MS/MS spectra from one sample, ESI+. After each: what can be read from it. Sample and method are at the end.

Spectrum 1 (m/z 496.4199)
57.0703	10	C4H9+
71.0861	8	C5H11+
85.1014	8	C6H13+
89.0601	100
133.0857	48
148.8130	6
214.0966	6
239.1511	7
266.9190	6
304.2314	8
Assignment: [M+NH4]+ of C26H54O7; a weak lead is 3,6,9,12,15,18-Hexaoxadotriacontan-1-ol, CCCCCCCCCCCCCCOCCOCCOCCOCCOCCOCCO or something close to it. Likely class: Organooxygen compounds. Estimated probability 0.55. RT = 11.0 min.
Ranked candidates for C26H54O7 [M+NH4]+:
0.55 3,6,9,12,15,18-Hexaoxadotriacontan-1-ol, CCCCCCCCCCCCCCOCCOCCOCCOCCOCCOCCO
0.45 other

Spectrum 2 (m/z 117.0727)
59.0497	29
69.0340	13
72.0447	8
72.9450	5
75.0265	100	C3H7S+ loss of C3H6
76.0259	8
89.0597	12
93.0369	33
94.0364	7
94.9496	6
Assignment: Ion formula C6H13S+; adduct and structure open. This scan alone may not settle the call. Estimated probability 0.97. RT = 11.0 min

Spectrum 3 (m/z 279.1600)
57.0705	9	C4H9+
67.0548	8	C5H7+
81.0702	11	C6H9+
95.0857	10	C7H11+
109.1011	8	C8H13+
123.1166	5	C9H15+
149.0228	100	C8H5O3+
150.0262	5
Assignment: [M+H]+ of C16H22O4; a weak lead is Dibutyl phthalate, CCCCOC(=O)c1ccccc1C(=O)OCCCC or something close to it. Likely class: Benzene and substituted derivatives. Estimated probability 0.50. RT = 11.1 min.
Ranked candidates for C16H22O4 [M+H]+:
0.50 Dibutyl phthalate, CCCCOC(=O)c1ccccc1C(=O)OCCCC
0.07 Diisobutyl phthalate, CC(C)COC(=O)c1ccccc1C(=O)OCC(C)C
0.05 MEHP, CCCCC(CC)COC(=O)c1ccccc1C(=O)O
0.38 other

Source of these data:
Organisms in the study include: Bacteria, Fungi
MS platform: Q Exactive Plus
Material: building material coupon swab
Setting: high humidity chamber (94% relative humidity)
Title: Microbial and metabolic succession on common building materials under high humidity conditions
